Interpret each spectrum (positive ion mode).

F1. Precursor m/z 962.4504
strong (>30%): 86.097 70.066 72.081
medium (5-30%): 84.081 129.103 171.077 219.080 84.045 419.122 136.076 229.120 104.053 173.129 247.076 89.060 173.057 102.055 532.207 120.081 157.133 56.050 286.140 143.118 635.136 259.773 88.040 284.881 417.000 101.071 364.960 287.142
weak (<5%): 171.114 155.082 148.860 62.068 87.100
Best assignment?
Low-mass fragments fit 173.129 C8H17N2O2+, 171.077 C7H11N2O3+, 157.133 C8H17N2O+, 143.118 C7H15N2O+, 136.076 C8H10NO+, 129.103 C6H13N2O+, 120.081 C8H10N+, 102.055 C4H8NO2+, 101.071 C4H9N2O+, 89.060 C4H9O2+, 88.040 C3H6NO2+, 86.097 C5H12N+, 84.081 C5H10N+, 84.045 C4H6NO+, 72.081 C4H10N+, 70.066 C4H8N+, 56.050 C3H6N+. Often a marker: 86.097 (leucine or isoleucine immonium), 84.081 (lysine or pipecolate immonium), 84.045 (glutamate or glutamine fragment); isomers are possible. Formula: undetermined. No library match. Elutes at 208 s.

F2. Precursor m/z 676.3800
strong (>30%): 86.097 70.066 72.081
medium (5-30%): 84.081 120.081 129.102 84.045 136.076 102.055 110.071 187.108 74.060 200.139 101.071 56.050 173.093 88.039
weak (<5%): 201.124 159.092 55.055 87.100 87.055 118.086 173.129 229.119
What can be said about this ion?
Low-mass fragments fit 173.093 C7H13N2O3+, 136.076 C8H10NO+, 129.102 C6H13N2O+, 120.081 C8H10N+, 110.071 C5H8N3+, 102.055 C4H8NO2+, 101.071 C4H9N2O+, 88.039 C3H6NO2+, 86.097 C5H12N+, 84.081 C5H10N+, 84.045 C4H6NO+, 74.060 C3H8NO+, 72.081 C4H10N+, 70.066 C4H8N+, 56.050 C3H6N+. Often a marker: 120.081 (phenylalanine immonium), 86.097 (leucine or isoleucine immonium), 84.081 (lysine or pipecolate immonium); isomers are possible. Tentative formulas, best first: C35H54N3O10+ (100% of fragment height). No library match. Elutes at 221 s.

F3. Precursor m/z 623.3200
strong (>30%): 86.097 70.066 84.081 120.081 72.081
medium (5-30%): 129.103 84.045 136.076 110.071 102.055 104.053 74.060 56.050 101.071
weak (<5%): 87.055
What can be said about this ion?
Low-mass fragments fit 136.076 C8H10NO+, 129.103 C6H13N2O+, 120.081 C8H10N+, 110.071 C5H8N3+, 102.055 C4H8NO2+, 101.071 C4H9N2O+, 86.097 C5H12N+, 84.081 C5H10N+, 84.045 C4H6NO+, 74.060 C3H8NO+, 72.081 C4H10N+, 70.066 C4H8N+, 56.050 C3H6N+. Often a marker: 136.076 (tyrosine immonium), 120.081 (phenylalanine immonium), 86.097 (leucine or isoleucine immonium); isomers are possible. Formula: undetermined. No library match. Elutes at 228 s.

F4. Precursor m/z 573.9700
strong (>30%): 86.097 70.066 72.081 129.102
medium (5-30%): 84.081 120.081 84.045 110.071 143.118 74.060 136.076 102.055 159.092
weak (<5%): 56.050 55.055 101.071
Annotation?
Low-mass fragments fit 159.092 C10H11N2+, 143.118 C7H15N2O+, 136.076 C8H10NO+, 129.102 C6H13N2O+, 120.081 C8H10N+, 110.071 C5H8N3+, 102.055 C4H8NO2+, 86.097 C5H12N+, 84.081 C5H10N+, 84.045 C4H6NO+, 74.060 C3H8NO+, 72.081 C4H10N+, 70.066 C4H8N+. Often a marker: 120.081 (phenylalanine immonium), 110.071 (histidine immonium), 86.097 (leucine or isoleucine immonium); isomers are possible. Formula: undetermined. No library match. Elutes at 240 s.

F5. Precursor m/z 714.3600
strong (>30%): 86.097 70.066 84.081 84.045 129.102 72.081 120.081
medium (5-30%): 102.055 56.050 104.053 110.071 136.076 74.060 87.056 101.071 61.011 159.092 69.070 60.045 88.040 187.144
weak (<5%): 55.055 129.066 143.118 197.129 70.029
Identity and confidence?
Low-mass fragments fit 159.092 C10H11N2+, 136.076 C8H10NO+, 129.102 C6H13N2O+, 120.081 C8H10N+, 110.071 C5H8N3+, 102.055 C4H8NO2+, 101.071 C4H9N2O+, 88.040 C3H6NO2+, 87.056 C3H7N2O+, 86.097 C5H12N+, 84.081 C5H10N+, 84.045 C4H6NO+, 74.060 C3H8NO+, 72.081 C4H10N+, 70.066 C4H8N+, 69.070 C5H9+, 60.045 C2H6NO+, 56.050 C3H6N+. Often a marker: 120.081 (phenylalanine immonium), 110.071 (histidine immonium), 86.097 (leucine or isoleucine immonium); isomers are possible. Tentative formulas, best first: C37H52N3O11+ (93% of fragment height). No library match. Elutes at 247 s.

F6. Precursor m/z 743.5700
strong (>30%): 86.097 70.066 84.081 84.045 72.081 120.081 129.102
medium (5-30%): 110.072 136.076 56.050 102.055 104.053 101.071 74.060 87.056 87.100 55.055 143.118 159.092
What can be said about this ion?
Low-mass fragments fit 159.092 C10H11N2+, 143.118 C7H15N2O+, 136.076 C8H10NO+, 129.102 C6H13N2O+, 120.081 C8H10N+, 110.072 C5H8N3+, 102.055 C4H8NO2+, 101.071 C4H9N2O+, 87.056 C3H7N2O+, 86.097 C5H12N+, 84.081 C5H10N+, 84.045 C4H6NO+, 74.060 C3H8NO+, 72.081 C4H10N+, 70.066 C4H8N+, 56.050 C3H6N+, 55.055 C4H7+. Often a marker: 136.076 (tyrosine immonium), 120.081 (phenylalanine immonium), 110.072 (histidine immonium); isomers are possible. Formula: undetermined. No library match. Elutes at 258 s.

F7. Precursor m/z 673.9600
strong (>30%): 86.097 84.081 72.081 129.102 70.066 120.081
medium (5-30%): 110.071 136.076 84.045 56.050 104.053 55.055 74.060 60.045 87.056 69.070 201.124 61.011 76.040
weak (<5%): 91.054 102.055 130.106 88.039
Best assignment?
Low-mass fragments fit 136.076 C8H10NO+, 129.102 C6H13N2O+, 120.081 C8H10N+, 110.071 C5H8N3+, 87.056 C3H7N2O+, 86.097 C5H12N+, 84.081 C5H10N+, 84.045 C4H6NO+, 76.040 C2H6NO2+, 74.060 C3H8NO+, 72.081 C4H10N+, 70.066 C4H8N+, 69.070 C5H9+, 60.045 C2H6NO+, 56.050 C3H6N+, 55.055 C4H7+. Often a marker: 136.076 (tyrosine immonium), 120.081 (phenylalanine immonium), 110.071 (histidine immonium); isomers are possible. Formula: undetermined. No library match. Elutes at 273 s.

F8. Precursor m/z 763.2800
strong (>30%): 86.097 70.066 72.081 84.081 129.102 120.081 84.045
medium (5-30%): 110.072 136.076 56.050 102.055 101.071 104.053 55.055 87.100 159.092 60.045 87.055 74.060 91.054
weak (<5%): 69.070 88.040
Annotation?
Low-mass fragments fit 159.092 C10H11N2+, 136.076 C8H10NO+, 129.102 C6H13N2O+, 120.081 C8H10N+, 110.072 C5H8N3+, 102.055 C4H8NO2+, 101.071 C4H9N2O+, 91.054 C7H7+, 87.055 C3H7N2O+, 86.097 C5H12N+, 84.081 C5H10N+, 84.045 C4H6NO+, 74.060 C3H8NO+, 72.081 C4H10N+, 70.066 C4H8N+, 60.045 C2H6NO+, 56.050 C3H6N+, 55.055 C4H7+. Often a marker: 136.076 (tyrosine immonium), 120.081 (phenylalanine immonium), 110.072 (histidine immonium); isomers are possible. Formula: undetermined. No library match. Elutes at 280 s.

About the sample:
Species: Mus musculus
Instrument: Q Exactive
Method: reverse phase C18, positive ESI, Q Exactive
Material: ileum
Extract: methanol-water (1:1)
Project: ABX 3D Mouse Plates 1-16
Keywords: 3DMouse
Accession: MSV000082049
